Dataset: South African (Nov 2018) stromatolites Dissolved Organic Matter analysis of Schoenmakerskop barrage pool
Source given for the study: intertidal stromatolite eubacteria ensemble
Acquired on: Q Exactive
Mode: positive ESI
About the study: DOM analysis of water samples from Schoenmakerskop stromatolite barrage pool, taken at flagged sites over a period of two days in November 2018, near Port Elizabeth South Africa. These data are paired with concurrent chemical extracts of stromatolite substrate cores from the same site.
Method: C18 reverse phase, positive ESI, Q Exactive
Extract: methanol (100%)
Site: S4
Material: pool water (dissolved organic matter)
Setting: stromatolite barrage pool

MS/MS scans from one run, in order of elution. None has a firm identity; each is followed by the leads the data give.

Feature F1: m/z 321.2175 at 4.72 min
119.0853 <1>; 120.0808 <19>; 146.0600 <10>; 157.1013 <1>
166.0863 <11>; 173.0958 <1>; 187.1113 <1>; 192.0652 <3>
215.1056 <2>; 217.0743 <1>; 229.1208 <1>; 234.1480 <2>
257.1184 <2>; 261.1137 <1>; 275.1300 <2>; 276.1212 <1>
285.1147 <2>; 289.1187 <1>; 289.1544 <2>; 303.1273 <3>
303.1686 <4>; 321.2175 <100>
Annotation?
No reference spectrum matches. Formula candidates: C18H29N2O3+ (48% of fragment height). Low-mass fragments fit 166.0863 C9H12NO2+, 157.1013 C12H13+, 120.0808 C8H10N+, 119.0853 C9H11+. Often a marker: 120.0808 (phenylalanine immonium); isomers are possible.

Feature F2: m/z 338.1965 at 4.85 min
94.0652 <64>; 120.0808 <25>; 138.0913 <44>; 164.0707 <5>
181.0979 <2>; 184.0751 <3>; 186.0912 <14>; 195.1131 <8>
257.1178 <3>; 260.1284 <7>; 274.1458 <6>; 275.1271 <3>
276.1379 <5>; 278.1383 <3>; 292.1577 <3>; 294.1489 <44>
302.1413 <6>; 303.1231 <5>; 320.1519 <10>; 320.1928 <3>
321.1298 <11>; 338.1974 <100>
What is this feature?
Composition C18H28NO5+; not identified further. A better scan would help confirm this. Confidence 0.97.
Fragment ions: 338.1974: C18H28NO5+ (precursor); 278.1383: C15H20NO4+; 275.1271: C16H19O4+; 260.1284: C15H18NO3+; 257.1178: C16H17O3+; 184.0751: C12H10NO+; 164.0707: C9H10NO2+; 138.0913: C8H12NO+; 120.0808: C8H10N+; 94.0652: C6H8N+

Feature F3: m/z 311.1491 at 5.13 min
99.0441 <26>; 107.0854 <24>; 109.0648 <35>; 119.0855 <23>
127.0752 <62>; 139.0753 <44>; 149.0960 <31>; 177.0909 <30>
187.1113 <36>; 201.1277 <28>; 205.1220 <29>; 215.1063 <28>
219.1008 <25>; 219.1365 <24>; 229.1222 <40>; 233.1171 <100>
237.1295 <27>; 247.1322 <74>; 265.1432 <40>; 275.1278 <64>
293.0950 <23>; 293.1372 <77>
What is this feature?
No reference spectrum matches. No confident formula. Precursor loses H2O to 293.1372, 2 H2O to 275.1278, CH2O2 to 265.1432, CH2O2 + H2O to 247.1322. Low-mass fragments fit 149.0960 C10H13O+, 127.0752 C7H11O2+, 119.0855 C9H11+, 109.0648 C7H9O+, 107.0854 C8H11+, 99.0441 C5H7O2+.
